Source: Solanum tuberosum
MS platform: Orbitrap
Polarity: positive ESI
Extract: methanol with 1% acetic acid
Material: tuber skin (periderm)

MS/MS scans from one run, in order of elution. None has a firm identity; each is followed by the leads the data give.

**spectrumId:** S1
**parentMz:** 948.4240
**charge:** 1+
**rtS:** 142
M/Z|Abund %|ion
948.422|20|C49H58N9O11+ (precursor)
577.275|12|
560.250|34|
516.260|8|
514.243|4|
373.187|16|
342.146|4|
328.166|4|C18H22N3O3+
314.149|11|C13H16N9O+
302.150|23|C16H20N3O3+
285.123|21|
281.128|6|C17H17N2O2+
276.134|8|C14H18N3O3+
257.128|47|C15H17N2O2+
232.108|6|C12H14N3O2+
229.133|29|C14H17N2O+
215.081|14|C12H11N2O2+
209.092|6|C10H13N2O3+
205.097|61|C11H13N2O2+
201.138|4|C13H17N2+
188.070|100|C11H10NO2+
181.097|11|C9H13N2O2+
170.060|9|C11H8NO+
169.076|12|C11H9N2+
159.092|31|C10H11N2+
146.060|23|C9H8NO+
144.081|5|C10H10N+
136.076|58|C8H10NO+
132.081|4|C9H10N+
130.065|50|C9H8N+
127.087|4|
120.081|99|C8H10N+
119.050|4|
91.055|6|C7H7+
72.082|11|C4H10N+
70.066|14|C4H8N+
Likely formula C49H57N9O11 ([M+H]+, ion C49H58N9O11+). Class: Carboxylic acids and derivatives.

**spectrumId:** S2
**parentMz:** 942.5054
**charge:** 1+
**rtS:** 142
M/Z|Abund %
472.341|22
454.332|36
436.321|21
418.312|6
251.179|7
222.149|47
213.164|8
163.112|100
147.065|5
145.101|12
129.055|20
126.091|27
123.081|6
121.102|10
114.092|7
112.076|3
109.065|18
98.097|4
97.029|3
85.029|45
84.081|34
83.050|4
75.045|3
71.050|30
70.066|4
Low-mass fragments fit 145.101 C11H13+, 129.055 C6H9O3+, 123.081 C8H11O+, 121.102 C9H13+, 114.092 C6H12NO+, 109.065 C7H9O+, 85.029 C4H5O2+, 84.081 C5H10N+, 71.050 C4H7O+. Commonly read as 84.081 (lysine or pipecolate immonium), though other structures fit.

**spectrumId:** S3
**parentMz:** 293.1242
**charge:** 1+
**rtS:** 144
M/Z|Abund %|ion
275.113|7|C12H19O7+ (H2O lost)
257.102|3|
247.085|6|
239.091|8|C12H15O5+ (3 H2O lost)
213.077|3|
201.076|4|
171.065|8|C8H11O4+
153.055|16|C8H9O3+
147.065|9|C6H11O4+
129.055|28|C6H9O3+
113.060|5|C6H9O2+
111.044|24|C6H7O2+
109.029|4|C6H5O2+
101.060|5|C5H9O2+
99.044|5|C5H7O2+
95.049|5|C6H7O+
85.029|100|C4H5O2+
83.050|21|C5H7O+
75.045|8|C3H7O2+
73.029|5|C3H5O2+
71.050|35|C4H7O+
69.034|6|C4H5O+
57.034|4|
Best ion formula, uncertain: C12H21O8+. This scan alone may not settle the call.
Candidates for C12H22O9 [M+H-H2O]+, with the chance of each: 0.16 alpha-Rha-(1->2)-Rha, CC1OC(OC2C(O)OC(C)C(O)C2O)C(O)C(O)C1O; 0.03 CC1OC(OC2C(C)OC(O)C(O)C2O)C(O)C(O)C1O; 0.81 something else

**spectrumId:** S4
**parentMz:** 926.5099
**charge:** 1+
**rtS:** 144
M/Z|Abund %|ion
926.508|5|C47H76NO17+ (precursor)
908.499|10|C47H74NO16+ (H2O lost)
762.435|4|
472.342|7|C29H46NO4+
454.330|16|
436.321|28|C29H42NO2+
418.311|5|C29H40NO+
251.180|11|C19H23+
224.164|4|C13H22NO2+
222.149|47|C13H20NO2+
213.163|6|
163.112|100|C11H15O+
145.101|13|C11H13+
129.055|8|C6H9O3+
126.091|25|C7H12NO+
123.080|5|C8H11O+
121.101|9|C9H13+
114.092|7|C6H12NO+
109.065|21|C7H9O+
85.029|27|C4H5O2+
84.081|33|C5H10N+
83.050|4|
71.050|15|C4H7O+
70.066|4|
Likely formula C47H75NO17 ([M+H]+, ion C47H76NO17+). Class: Steroids and steroid derivatives.

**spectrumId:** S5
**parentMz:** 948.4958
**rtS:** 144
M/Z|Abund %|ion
948.492|100|C47H75NNaO17+ (precursor)
882.223|2|
802.435|2|C41H65NNaO13+
670.067|2|
577.277|3|C32H42NaO8+
560.251|10|
538.036|1|
373.189|4|
328.165|2|
314.150|3|
302.151|4|C19H21NNaO+
285.125|6|C19H18NaO+
281.128|2|
276.136|2|C17H19NNaO+
257.128|11|
232.109|1|
229.133|7|
215.082|5|
205.097|12|
188.070|27|C11H10NO2+
181.098|2|
169.076|3|
159.092|7|
146.060|5|C9H8NO+
136.076|13|C8H10NO+
130.065|11|C9H8N+
120.081|21|C8H10N+
91.963|4|
91.055|1|C7H7+
72.082|2|C4H10N+
70.066|2|C4H8N+
Likely formula C47H75NO17 ([M+Na]+, ion C47H75NNaO17+). Another ion of the same compound would help confirm this.

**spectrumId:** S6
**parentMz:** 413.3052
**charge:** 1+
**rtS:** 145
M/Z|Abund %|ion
413.305|100|C27H41O3+ (precursor)
334.360|6|
213.164|19|C16H21+
211.148|7|C16H19+
183.869|6|
157.101|13|C12H13+
133.102|7|C10H13+
131.053|6|
125.096|5|C8H13O+
81.071|10|C6H9+
52.893|4|
Likely formula C27H40O3 ([M+H]+, ion C27H41O3+). Class: Steroids and steroid derivatives.
Candidates, with the chance of each: 0.40 Calcipotriol, C=C1C(=CC=C2CCCC3(C)C2CCC3C(C)C=CC(O)C2CC2)CC(O)CC1O as [M+H]+; 0.13 CC(=O)OC1CCC2(C)C(=CCC3C2CCC2(C)C3CC3CCCCC32C(C)=O)C1 as [M+H]+; 0.05 dihydroxy-24-oxocalciol, C=C1C(=CC=C2CCCC3(C)C2CCC3C(C)CCC(=O)C(C)(C)O)CC(O)CC1O as [M+H-H2O]+; 0.03 C=C1C(=CC=C2CCCC3(C)C2CCC3C(C)CC=C(O)C2CC2)CC(O)CC1O as [M+H]+; 0.39 something else

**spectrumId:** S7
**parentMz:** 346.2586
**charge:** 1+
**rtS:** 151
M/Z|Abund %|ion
293.211|9|C18H29O3+ (2 H2O + NH3 lost)
275.201|21|C18H27O2+ (H9NO3 lost)
189.112|10|C9H17O4+
173.117|100|C9H17O3+
155.107|12|C9H15O2+
139.111|3|
137.096|5|C9H13O+
133.101|6|C10H13+
131.086|3|
125.096|10|C8H13O+
119.086|9|C9H11+
109.101|41|C8H13+
107.086|12|C8H11+
105.070|8|C8H9+
97.102|8|C7H13+
95.086|11|C7H11+
93.070|7|C7H9+
91.055|4|C7H7+
83.086|9|C6H11+
81.070|11|C6H9+
79.055|8|C6H7+
69.071|5|C5H9+
67.055|27|C5H7+
57.034|3|
55.055|7|C4H7+
Likely formula C18H32O5 ([M+NH4]+, ion C18H36NO5+). Class: Fatty Acyls.

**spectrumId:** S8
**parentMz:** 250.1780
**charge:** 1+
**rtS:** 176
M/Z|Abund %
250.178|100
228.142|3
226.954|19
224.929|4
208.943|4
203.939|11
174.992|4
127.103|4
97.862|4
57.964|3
Ion formula C13H25NNaO2+; adduct and structure open. Another ion of the same compound would help confirm this.

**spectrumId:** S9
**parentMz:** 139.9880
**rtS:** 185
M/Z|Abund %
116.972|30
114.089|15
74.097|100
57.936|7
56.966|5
Reads as inorganic or metal-containing ion. This scan alone may not settle the call.

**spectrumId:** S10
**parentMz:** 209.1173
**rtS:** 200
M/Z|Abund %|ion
209.117|16|C12H17O3+ (precursor)
145.001|4|
143.997|6|
135.081|100|C9H11O+ (C3H6O2 lost)
125.987|3|
120.981|5|
107.050|15|C7H7O+
102.971|8|
95.049|4|
85.964|4|
84.960|40|
Best ion formula, uncertain: C12H17O3+. The call may need more than this one scan.

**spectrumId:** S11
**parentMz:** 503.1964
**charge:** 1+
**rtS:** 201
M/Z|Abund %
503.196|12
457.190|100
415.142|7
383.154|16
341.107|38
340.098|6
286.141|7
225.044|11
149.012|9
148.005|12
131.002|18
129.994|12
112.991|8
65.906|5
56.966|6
Losses from the precursor: CH2O2 to 457.190. Candidate ion formulas, none certain: C24H31N4O6S+ (91% of fragment height).

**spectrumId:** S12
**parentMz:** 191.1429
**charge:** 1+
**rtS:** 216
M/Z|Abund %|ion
191.143|100|C13H19O+ (precursor)
176.120|4|
173.132|15|
168.024|4|
167.963|12|
163.148|3|C12H19+ (CO lost)
161.096|3|C11H13O+ (C2H6 lost)
158.109|8|C12H14+•
149.953|6|
149.133|6|C11H17+ (C2H2O lost)
149.096|6|C10H13O+ (C3H6 lost)
147.116|7|C11H15+ (C2H4O lost)
145.101|5|C11H13+ (C2H6O lost)
140.030|4|
135.081|15|C9H11O+ (C4H8 lost)
133.101|10|C10H13+ (C3H6O lost)
131.085|9|C10H11+ (C3H8O lost)
123.973|7|
121.101|11|C9H13+ (C4H6O lost)
121.065|7|C8H9O+ (C5H10 lost)
119.085|5|C9H11+ (C4H8O lost)
109.101|3|C8H13+ (C5H6O lost)
109.065|4|C7H9O+ (C6H10 lost)
107.086|20|C8H11+ (C5H8O lost)
105.963|41|
105.070|3|C8H9+ (C5H10O lost)
97.065|3|C6H9O+ (C7H10 lost)
95.086|4|C7H11+ (C6H8O lost)
93.070|5|C7H9+ (C6H10O lost)
91.054|3|C7H7+
83.086|3|C6H11+
83.050|15|C5H7O+
69.070|7|C5H9+
69.034|14|C4H5O+
67.055|2|C5H7+
59.050|4|C3H7O+
Likely formula C13H18O ([M+H]+, ion C13H19O+).
Candidates for C13H18O [M+H]+, with the chance of each: 0.42 Damascenone, CC=CC(=O)C1=C(C)C=CCC1(C)C; 0.19 4-[(E)-but-2-enylidene]-3,5,5-trimethylcyclohex-2-en-1-one, CC=CC=C1C(C)=CC(=O)CC1(C)C; 0.06 1,5,9-trimethylbicyclo[4.3.1]deca-4,8-dien-3-one, CC1=CC(=O)CC2(C)CC1CC=C2C; 0.05 4,8,8a-trimethyl-1,4a,5,6-tetrahydronaphthalen-2-one, CC1=CC(=O)CC2(C)C(C)=CCCC12; 0.28 something else

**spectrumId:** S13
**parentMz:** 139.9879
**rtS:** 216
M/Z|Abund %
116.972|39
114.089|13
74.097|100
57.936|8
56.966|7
Reads as inorganic or metal-containing ion. This scan alone may not settle the call.

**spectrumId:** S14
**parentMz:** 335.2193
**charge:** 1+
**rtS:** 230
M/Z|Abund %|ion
335.219|100|C18H32NaO4+ (precursor)
319.772|4|
109.101|4|C8H13+
101.137|4|
95.086|10|C7H11+
93.070|9|C7H9+
81.070|10|C6H9+
79.055|7|C6H7+
69.071|5|C5H9+
67.055|8|C5H7+
57.034|6|C3H5O+
Likely formula C18H32O4 ([M+Na]+, ion C18H32NaO4+).

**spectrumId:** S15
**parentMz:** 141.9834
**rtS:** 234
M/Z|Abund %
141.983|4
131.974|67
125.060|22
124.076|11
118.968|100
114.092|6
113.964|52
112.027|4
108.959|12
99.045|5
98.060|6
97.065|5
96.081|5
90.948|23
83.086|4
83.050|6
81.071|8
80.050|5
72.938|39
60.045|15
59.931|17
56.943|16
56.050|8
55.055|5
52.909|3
Probably not a sample metabolite as such: chromium adduct ion, CrC2H6N2O2+.

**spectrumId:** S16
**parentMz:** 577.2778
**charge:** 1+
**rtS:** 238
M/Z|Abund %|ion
559.265|8|C27H44O10P+ (H2O lost)
415.222|6|
335.258|71|C21H35O3+
317.063|11|C9H18O10P+
261.221|38|C18H29O+
243.210|20|C18H27+
187.148|8|C14H19+
173.132|7|C13H17+
163.148|12|C12H19+
161.133|10|C12H17+
159.117|10|C12H15+
155.010|100|C3H8O5P+
149.133|15|C11H17+
147.117|9|C11H15+
145.101|12|C11H13+
135.117|18|C10H15+
133.101|11|C10H13+
131.085|8|C10H11+
123.117|6|C9H15+
121.101|23|C9H13+
119.085|20|C9H11+
109.102|19|C8H13+
109.029|10|C6H5O2+
107.086|26|C8H11+
105.070|14|C8H9+
98.985|64|H4O4P+
95.086|30|C7H11+
93.070|30|C7H9+
91.055|11|C7H7+
81.071|42|C6H9+
81.034|10|C5H5O+
79.055|28|C6H7+
69.071|10|C5H9+
67.055|38|C5H7+
57.034|6|C3H5O+
55.055|7|C4H7+
Best ion formula, uncertain: C27H46O11P+.
